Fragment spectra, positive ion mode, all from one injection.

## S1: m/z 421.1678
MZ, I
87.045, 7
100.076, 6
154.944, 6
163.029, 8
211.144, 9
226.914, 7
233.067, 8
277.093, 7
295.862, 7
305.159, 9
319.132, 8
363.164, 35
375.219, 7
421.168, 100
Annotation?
Small ions: 87.045 C4H7O2+. No confident formula. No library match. tR 3.0 min.

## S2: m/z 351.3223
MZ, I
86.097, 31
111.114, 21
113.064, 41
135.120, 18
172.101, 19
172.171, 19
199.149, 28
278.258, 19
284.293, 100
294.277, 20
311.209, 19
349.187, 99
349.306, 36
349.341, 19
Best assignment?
Small ions: 86.097 C5H12N+. Possible markers: 86.097 (leucine or isoleucine immonium). No confident formula. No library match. tR 10.0 min.

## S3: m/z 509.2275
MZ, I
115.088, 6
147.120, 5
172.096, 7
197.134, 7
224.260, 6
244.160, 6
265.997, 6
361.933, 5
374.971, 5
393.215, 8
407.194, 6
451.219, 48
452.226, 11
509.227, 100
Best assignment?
Small ions: 115.088 C5H11N2O+. No confident formula. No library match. tR 3.3 min.

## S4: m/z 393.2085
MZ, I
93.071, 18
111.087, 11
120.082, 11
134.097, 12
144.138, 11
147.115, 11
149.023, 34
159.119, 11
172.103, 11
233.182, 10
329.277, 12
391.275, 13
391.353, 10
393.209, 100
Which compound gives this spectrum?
Small ions: 93.071 C7H9+. No confident formula. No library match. tR 8.9 min.

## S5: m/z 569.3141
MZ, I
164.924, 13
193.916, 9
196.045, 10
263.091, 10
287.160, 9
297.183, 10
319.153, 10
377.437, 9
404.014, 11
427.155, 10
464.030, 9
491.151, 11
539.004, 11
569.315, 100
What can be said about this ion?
Ion formula probably C26H50O11P+. A better scan would help confirm this. tR 6.4 min.

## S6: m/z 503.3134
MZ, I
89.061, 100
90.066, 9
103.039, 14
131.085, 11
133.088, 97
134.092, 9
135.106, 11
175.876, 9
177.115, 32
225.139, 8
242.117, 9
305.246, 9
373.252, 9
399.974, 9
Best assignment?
Small ions: 103.039 C4H7O3+, 89.061 C4H9O2+. Possible markers: 89.061 (polyethylene glycol unit). No confident formula. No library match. tR 3.3 min.

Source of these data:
MS platform: maXis
Run type: blank
Project: Cave Bacteria Metabolic Profiling
